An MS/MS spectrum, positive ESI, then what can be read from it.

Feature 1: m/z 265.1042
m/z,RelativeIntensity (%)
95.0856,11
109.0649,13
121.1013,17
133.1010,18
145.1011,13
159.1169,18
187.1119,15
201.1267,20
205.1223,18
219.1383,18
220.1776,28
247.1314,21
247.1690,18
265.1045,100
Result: Small ions: 133.1010 C10H13+, 121.1013 C9H13+, 109.0649 C7H9O+, 95.0856 C7H11+. Elutes at 479 s.

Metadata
Source given for the study: environmental samples
Instrument: Q Exactive
Sample metadata: setting: coral reef; material: coral reef seawater dissolved organic matter; extract: PPL solid phase extraction
Title: Coral Reef DOM - HRAMP
